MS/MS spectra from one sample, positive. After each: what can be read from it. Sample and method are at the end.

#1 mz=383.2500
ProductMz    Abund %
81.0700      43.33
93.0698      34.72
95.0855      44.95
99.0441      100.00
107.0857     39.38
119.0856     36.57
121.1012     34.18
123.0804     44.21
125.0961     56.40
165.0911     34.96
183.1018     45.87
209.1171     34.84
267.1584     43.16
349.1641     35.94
Low-mass fragments fit 121.1012 C9H13+, 119.0856 C9H11+, 107.0857 C8H11+, 95.0855 C7H11+, 93.0698 C7H9+, 81.0700 C6H9+. RT 173 s.

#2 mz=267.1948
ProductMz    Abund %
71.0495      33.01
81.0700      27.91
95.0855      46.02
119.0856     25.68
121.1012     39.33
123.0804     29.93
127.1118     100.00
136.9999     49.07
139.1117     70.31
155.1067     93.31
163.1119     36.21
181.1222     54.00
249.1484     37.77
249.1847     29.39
Ion C16H27O3+, likely [M+H]+ of C16H26O3; structure open. (p = 0.78). RT 176 s.
Peak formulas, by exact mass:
71.0495 C4H7O+
81.0700 C6H9+
95.0855 C7H11+
119.0856 C9H11+
121.1012 C9H13+
123.0804 C8H11O+
127.1118 C8H15O+
139.1117 C9H15O+
155.1067 C9H15O2+
163.1119 C11H15O+
181.1222 C11H17O2+
249.1847 C16H25O2+

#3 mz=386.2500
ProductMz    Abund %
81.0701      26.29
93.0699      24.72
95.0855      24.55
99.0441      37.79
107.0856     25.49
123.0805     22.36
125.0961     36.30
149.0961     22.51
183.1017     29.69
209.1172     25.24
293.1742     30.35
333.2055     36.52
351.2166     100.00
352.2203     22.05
Low-mass fragments fit 107.0856 C8H11+, 95.0855 C7H11+, 93.0699 C7H9+, 81.0701 C6H9+. RT 175 s.

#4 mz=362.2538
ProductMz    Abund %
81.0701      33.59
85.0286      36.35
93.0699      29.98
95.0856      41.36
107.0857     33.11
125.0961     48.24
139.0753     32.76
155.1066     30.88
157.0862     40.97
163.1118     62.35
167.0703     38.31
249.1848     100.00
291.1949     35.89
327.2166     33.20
Ion C18H36NO6+, likely [M+NH4]+ of C18H32O6; structure open. (p = 0.81). RT 175 s.
Peak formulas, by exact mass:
81.0701 C6H9+
85.0286 C4H5O2+
93.0699 C7H9+
95.0856 C7H11+
107.0857 C8H11+
125.0961 C8H13O+
139.0753 C8H11O2+
155.1066 C9H15O2+
157.0862 C8H13O3+
163.1118 C11H15O+
167.0703 C9H11O3+
249.1848 C16H25O2+
291.1949 C18H27O3+
327.2166 C18H31O5+

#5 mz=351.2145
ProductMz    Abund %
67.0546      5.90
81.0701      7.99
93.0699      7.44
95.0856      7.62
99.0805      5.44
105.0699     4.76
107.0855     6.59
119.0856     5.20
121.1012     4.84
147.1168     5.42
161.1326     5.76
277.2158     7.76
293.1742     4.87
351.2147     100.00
Ion C18H32NaO5+, likely [M+Na]+ of C18H32O5; structure open. Another ion of the same compound would help confirm this. (p = 0.81). RT 170 s.
Peak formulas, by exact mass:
67.0546 C5H7+
81.0701 C6H9+
93.0699 C7H9+
95.0856 C7H11+
99.0805 C6H11O+
105.0699 C8H9+
107.0855 C8H11+
119.0856 C9H11+
121.1012 C9H13+
147.1168 C11H15+
161.1326 C12H17+
277.2158 C18H29O2+
351.2147 precursor

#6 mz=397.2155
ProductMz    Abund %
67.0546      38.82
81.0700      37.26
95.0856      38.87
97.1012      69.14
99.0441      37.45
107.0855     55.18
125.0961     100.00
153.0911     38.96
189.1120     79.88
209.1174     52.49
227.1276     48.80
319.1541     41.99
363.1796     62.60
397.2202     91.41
Low-mass fragments fit 107.0855 C8H11+, 97.1012 C7H13+, 95.0856 C7H11+, 81.0700 C6H9+, 67.0546 C5H7+. Tentative formulas, best first: C20H33N2O4S+, score 0.16. RT 183 s.

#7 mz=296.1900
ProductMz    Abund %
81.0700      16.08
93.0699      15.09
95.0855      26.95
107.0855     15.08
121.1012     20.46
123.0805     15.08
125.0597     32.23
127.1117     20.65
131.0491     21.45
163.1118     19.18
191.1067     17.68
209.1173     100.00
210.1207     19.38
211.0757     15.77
Low-mass fragments fit 121.1012 C9H13+, 107.0855 C8H11+, 95.0855 C7H11+, 93.0699 C7H9+, 81.0700 C6H9+. RT 171 s.

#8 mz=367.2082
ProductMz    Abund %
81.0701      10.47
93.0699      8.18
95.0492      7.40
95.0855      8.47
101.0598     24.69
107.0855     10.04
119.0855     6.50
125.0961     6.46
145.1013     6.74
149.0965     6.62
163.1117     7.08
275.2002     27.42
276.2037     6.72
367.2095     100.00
Best ion formula, uncertain: C18H32NaO6+. A better scan would help confirm this. (p = 0.68). RT 177 s.
Peak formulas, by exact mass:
81.0701 C6H9+
93.0699 C7H9+
95.0492 C6H7O+
95.0855 C7H11+
101.0598 C5H9O2+
107.0855 C8H11+
119.0855 C9H11+
125.0961 C8H13O+
145.1013 C11H13+
149.0965 C10H13O+
163.1117 C11H15O+
275.2002 C18H27O2+
367.2095 precursor

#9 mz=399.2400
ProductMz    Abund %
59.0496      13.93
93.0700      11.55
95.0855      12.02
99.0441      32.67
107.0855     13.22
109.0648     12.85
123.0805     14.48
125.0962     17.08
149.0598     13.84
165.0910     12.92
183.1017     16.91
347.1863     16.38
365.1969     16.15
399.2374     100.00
Best ion formula, uncertain: C21H35O7+. A better scan would help confirm this. (p = 0.67). RT 171 s.
Peak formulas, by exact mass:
59.0496 C3H7O+
93.0700 C7H9+
95.0855 C7H11+
99.0441 C5H7O2+
107.0855 C8H11+
109.0648 C7H9O+
123.0805 C8H11O+
125.0962 C8H13O+
149.0598 C9H9O2+
165.0910 C10H13O2+
183.1017 C10H15O3+
347.1863 C20H27O5+
365.1969 C20H29O6+
399.2374 precursor

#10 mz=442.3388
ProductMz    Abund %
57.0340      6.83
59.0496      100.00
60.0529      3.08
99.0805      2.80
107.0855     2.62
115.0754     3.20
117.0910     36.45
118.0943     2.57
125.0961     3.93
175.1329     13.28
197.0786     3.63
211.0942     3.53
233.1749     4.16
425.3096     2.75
Likely PPG (7), CC(O)COC(C)COC(C)COC(C)COC(C)COC(C)COC(C)CO (C21H44O8, [M+NH4]+). (p = 0.83). RT 174 s.
Candidates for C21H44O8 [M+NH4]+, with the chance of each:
PPG (7), CC(O)COC(C)COC(C)COC(C)COC(C)COC(C)COC(C)CO 83%
CC(O)COCC(C)OCC(C)OCC(C)OCC(C)OCC(C)OCC(C)O 3%
something else 14%
Peak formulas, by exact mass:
57.0340 C3H5O+
59.0496 C3H7O+
117.0910 C6H13O2+
175.1329 C9H19O3+
233.1749 C12H25O4+

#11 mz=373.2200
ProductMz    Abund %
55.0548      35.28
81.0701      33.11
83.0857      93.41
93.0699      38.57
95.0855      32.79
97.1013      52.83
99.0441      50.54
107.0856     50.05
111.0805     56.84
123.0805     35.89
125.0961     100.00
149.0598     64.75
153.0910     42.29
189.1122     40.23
Best ion formula, uncertain: C19H33O7+. (p = 0.88). RT 171 s.
Peak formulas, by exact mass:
55.0548 C4H7+
81.0701 C6H9+
83.0857 C6H11+
93.0699 C7H9+
95.0855 C7H11+
97.1013 C7H13+
99.0441 C5H7O2+
107.0856 C8H11+
111.0805 C7H11O+
123.0805 C8H11O+
125.0961 C8H13O+
149.0598 C9H9O2+
153.0910 C9H13O2+
189.1122 C9H17O4+

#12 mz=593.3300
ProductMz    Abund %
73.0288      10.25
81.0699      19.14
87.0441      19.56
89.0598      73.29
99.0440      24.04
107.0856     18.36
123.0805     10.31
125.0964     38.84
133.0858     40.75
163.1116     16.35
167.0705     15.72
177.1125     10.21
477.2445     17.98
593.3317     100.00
Best ion formula, uncertain: C30H50NaO10+. Another ion of the same compound would help confirm this. (p = 0.77). RT 173 s.
Peak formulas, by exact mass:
73.0288 C3H5O2+
81.0699 C6H9+
87.0441 C4H7O2+
89.0598 C4H9O2+
99.0440 C5H7O2+
107.0856 C8H11+
123.0805 C8H11O+
125.0964 C8H13O+
133.0858 C6H13O3+
163.1116 C11H15O+
167.0705 C9H11O3+
177.1125 C8H17O4+
477.2445 C24H38NaO8+
593.3317 precursor

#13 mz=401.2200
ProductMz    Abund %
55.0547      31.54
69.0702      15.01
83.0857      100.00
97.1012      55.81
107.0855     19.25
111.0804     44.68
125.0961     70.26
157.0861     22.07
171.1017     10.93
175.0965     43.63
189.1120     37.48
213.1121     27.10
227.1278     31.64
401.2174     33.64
Best ion formula, uncertain: C20H33O8+. (p = 0.70). RT 175 s.
Peak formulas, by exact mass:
55.0547 C4H7+
69.0702 C5H9+
83.0857 C6H11+
97.1012 C7H13+
107.0855 C8H11+
111.0804 C7H11O+
125.0961 C8H13O+
157.0861 C8H13O3+
171.1017 C9H15O3+
175.0965 C8H15O4+
189.1120 C9H17O4+
213.1121 C11H17O4+
227.1278 C12H19O4+
401.2174 precursor

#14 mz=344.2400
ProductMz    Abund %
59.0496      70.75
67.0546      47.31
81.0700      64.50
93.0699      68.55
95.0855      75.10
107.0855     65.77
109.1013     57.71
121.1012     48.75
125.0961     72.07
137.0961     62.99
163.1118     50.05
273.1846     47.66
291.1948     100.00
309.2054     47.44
Low-mass fragments fit 121.1012 C9H13+, 109.1013 C8H13+, 107.0855 C8H11+, 95.0855 C7H11+, 93.0699 C7H9+, 81.0700 C6H9+, 67.0546 C5H7+, 59.0496 C3H7O+. RT 174 s.

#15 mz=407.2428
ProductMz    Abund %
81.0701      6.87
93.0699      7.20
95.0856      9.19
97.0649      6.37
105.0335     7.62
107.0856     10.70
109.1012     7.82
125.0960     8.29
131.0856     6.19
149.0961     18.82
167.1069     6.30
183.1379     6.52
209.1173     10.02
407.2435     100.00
Tentative formulas, best first: C23H35O6+, score 0.70. If right, neutral C23H34O6, [M+H]+. Assuming C23H35O6+: main product ions: 209.1173 C12H17O3+, 183.1379 C11H19O2+, 167.1069 C10H15O2+, 149.0961 C10H13O+, 131.0856 C10H11+, 125.0960 C8H13O+, 109.1012 C8H13+, 107.0856 C8H11+, 105.0335 C7H5O+, 97.0649 C6H9O+, 95.0856 C7H11+, 93.0699 C7H9+, 81.0701 C6H9+. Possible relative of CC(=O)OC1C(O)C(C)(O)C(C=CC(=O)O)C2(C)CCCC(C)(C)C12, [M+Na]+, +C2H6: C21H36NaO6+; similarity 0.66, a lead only. RT 182 s.

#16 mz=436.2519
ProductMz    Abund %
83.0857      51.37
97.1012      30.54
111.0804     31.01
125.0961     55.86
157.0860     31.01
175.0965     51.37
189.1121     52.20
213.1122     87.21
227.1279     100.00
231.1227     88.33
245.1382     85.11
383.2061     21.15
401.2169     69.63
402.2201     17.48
Best ion formula, uncertain: C20H38NO9+. RT 175 s.
Peak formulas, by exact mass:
83.0857 C6H11+
97.1012 C7H13+
111.0804 C7H11O+
125.0961 C8H13O+
157.0860 C8H13O3+
175.0965 C8H15O4+
189.1121 C9H17O4+
213.1122 C11H17O4+
227.1279 C12H19O4+
231.1227 C11H19O5+
245.1382 C12H21O5+
383.2061 C20H31O7+
401.2169 C20H33O8+

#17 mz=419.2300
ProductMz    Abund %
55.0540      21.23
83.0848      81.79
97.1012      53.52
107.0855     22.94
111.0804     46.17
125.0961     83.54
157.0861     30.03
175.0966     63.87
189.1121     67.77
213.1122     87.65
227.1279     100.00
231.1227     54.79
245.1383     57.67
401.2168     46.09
Best ion formula, uncertain: C20H35O9+. RT 175 s.
Peak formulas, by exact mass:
55.0540 C4H7+
83.0848 C6H11+
97.1012 C7H13+
107.0855 C8H11+
111.0804 C7H11O+
125.0961 C8H13O+
157.0861 C8H13O3+
175.0966 C8H15O4+
189.1121 C9H17O4+
213.1122 C11H17O4+
227.1279 C12H19O4+
231.1227 C11H19O5+
245.1383 C12H21O5+
401.2168 C20H33O8+

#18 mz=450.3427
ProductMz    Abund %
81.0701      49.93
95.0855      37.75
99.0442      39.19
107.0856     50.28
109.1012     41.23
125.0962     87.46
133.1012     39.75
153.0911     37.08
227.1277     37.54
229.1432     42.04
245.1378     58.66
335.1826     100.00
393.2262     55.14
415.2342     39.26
Low-mass fragments fit 133.1012 C10H13+, 109.1012 C8H13+, 107.0856 C8H11+, 95.0855 C7H11+, 81.0701 C6H9+. RT 171 s.

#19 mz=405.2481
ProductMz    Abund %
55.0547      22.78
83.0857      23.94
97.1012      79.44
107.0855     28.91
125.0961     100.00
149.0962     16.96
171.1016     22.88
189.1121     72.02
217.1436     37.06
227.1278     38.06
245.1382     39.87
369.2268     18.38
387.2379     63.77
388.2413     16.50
Best ion formula, uncertain: C20H37O8+. RT 179 s.
Peak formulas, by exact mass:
55.0547 C4H7+
83.0857 C6H11+
97.1012 C7H13+
107.0855 C8H11+
125.0961 C8H13O+
149.0962 C10H13O+
171.1016 C9H15O3+
189.1121 C9H17O4+
217.1436 C11H21O4+
227.1278 C12H19O4+
245.1382 C12H21O5+
369.2268 C20H33O6+
387.2379 C20H35O7+

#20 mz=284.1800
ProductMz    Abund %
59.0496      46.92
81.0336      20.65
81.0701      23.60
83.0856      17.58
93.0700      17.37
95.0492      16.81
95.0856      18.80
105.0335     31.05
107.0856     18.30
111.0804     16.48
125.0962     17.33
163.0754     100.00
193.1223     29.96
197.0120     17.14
Low-mass fragments fit 107.0856 C8H11+, 95.0856 C7H11+, 93.0700 C7H9+, 83.0856 C6H11+, 81.0701 C6H9+, 59.0496 C3H7O+. RT 182 s.

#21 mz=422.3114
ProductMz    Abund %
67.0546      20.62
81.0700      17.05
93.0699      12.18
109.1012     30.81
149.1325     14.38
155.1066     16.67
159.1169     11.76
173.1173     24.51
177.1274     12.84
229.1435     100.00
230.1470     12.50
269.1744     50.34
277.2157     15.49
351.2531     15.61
Probably MG 18:1;O3, C21H40O7, as [M+NH4]+. (p = 0.73). RT 170 s.
Peak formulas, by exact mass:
67.0546 C5H7+
81.0700 C6H9+
93.0699 C7H9+
109.1012 C8H13+
149.1325 C11H17+
155.1066 C9H15O2+
159.1169 C12H15+
173.1173 C9H17O3+
177.1274 C12H17O+
229.1435 C12H21O4+
277.2157 C18H29O2+
351.2531 C21H35O4+

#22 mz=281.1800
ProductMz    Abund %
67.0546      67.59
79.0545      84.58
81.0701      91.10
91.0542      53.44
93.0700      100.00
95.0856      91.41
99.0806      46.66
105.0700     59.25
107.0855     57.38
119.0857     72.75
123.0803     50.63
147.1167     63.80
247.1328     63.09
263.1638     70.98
Low-mass fragments fit 119.0857 C9H11+, 105.0700 C8H9+, 93.0700 C7H9+, 81.0701 C6H9+, 79.0545 C6H7+, 67.0546 C5H7+. RT 183 s.

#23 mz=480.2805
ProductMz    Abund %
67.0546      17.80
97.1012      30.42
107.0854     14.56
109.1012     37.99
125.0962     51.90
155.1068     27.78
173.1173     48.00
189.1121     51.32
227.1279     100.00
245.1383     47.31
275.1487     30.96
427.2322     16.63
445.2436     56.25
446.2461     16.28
Best ion formula, uncertain: C22H42NO10+. RT 176 s.
Peak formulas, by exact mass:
67.0546 C5H7+
97.1012 C7H13+
107.0854 C8H11+
109.1012 C8H13+
125.0962 C8H13O+
155.1068 C9H15O2+
173.1173 C9H17O3+
189.1121 C9H17O4+
227.1279 C12H19O4+
245.1383 C12H21O5+
275.1487 C13H23O6+
427.2322 C22H35O8+
445.2436 C22H37O9+

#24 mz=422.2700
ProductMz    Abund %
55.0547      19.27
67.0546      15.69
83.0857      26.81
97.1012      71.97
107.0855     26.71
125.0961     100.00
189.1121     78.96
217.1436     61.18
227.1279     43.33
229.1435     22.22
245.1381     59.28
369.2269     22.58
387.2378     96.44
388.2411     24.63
Low-mass fragments fit 107.0855 C8H11+, 97.1012 C7H13+, 83.0857 C6H11+, 67.0546 C5H7+, 55.0547 C4H7+. RT 178 s.

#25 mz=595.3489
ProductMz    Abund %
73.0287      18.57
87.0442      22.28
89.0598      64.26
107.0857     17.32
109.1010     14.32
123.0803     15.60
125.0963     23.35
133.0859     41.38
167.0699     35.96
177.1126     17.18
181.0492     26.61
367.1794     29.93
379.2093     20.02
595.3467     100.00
Best ion formula, uncertain: C30H52NaO10+. A better scan would help confirm this. (p = 0.52). RT 170 s.
Peak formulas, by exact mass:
73.0287 C3H5O2+
87.0442 C4H7O2+
89.0598 C4H9O2+
107.0857 C8H11+
109.1010 C8H13+
123.0803 C8H11O+
125.0963 C8H13O+
133.0859 C6H13O3+
167.0699 C9H11O3+
177.1126 C8H17O4+
181.0492 C9H9O4+
595.3467 precursor

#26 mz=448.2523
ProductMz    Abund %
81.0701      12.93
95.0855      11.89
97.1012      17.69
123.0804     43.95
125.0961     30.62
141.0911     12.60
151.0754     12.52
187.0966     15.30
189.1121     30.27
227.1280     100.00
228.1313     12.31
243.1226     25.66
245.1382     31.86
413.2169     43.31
Best ion formula, uncertain: C21H38NO9+. RT 176 s.
Peak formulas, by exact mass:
81.0701 C6H9+
95.0855 C7H11+
97.1012 C7H13+
123.0804 C8H11O+
125.0961 C8H13O+
141.0911 C8H13O2+
151.0754 C9H11O2+
187.0966 C9H15O4+
189.1121 C9H17O4+
227.1280 C12H19O4+
243.1226 C12H19O5+
245.1382 C12H21O5+
413.2169 C21H33O8+

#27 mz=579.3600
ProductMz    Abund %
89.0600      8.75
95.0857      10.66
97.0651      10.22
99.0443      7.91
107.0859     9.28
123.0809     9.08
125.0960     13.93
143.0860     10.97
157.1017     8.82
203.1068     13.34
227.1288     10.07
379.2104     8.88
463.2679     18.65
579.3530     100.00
Low-mass fragments fit 157.1017 C12H13+, 143.0860 C11H11+, 123.0809 C8H11O+, 107.0859 C8H11+, 97.0651 C6H9O+, 95.0857 C7H11+, 89.0600 C4H9O2+. RT 182 s.

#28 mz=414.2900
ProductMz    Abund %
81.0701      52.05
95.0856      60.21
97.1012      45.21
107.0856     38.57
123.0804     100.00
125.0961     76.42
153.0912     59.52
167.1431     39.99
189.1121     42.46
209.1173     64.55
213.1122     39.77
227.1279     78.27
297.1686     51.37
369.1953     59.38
Low-mass fragments fit 107.0856 C8H11+, 97.1012 C7H13+, 95.0856 C7H11+, 81.0701 C6H9+. RT 177 s.

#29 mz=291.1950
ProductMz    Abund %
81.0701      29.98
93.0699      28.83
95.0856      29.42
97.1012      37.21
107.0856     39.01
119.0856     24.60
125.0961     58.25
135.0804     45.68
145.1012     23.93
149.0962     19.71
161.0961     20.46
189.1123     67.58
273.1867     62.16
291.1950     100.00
The ion is C18H27O3+. (p = 1.00). RT 174 s.
Peak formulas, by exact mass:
81.0701 C6H9+
93.0699 C7H9+
95.0856 C7H11+
97.1012 C7H13+
107.0856 C8H11+
119.0856 C9H11+
125.0961 C8H13O+
135.0804 C9H11O+
145.1012 C11H13+
149.0962 C10H13O+
161.0961 C11H13O+
273.1867 C18H25O2+
291.1950 precursor

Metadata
Organism: Homo sapiens
Mass spectrometer: Q Exactive
Extract: ethanol-water (9:1)
Time: day 2
Method: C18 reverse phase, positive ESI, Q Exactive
Material: oral cavity swab
Accession: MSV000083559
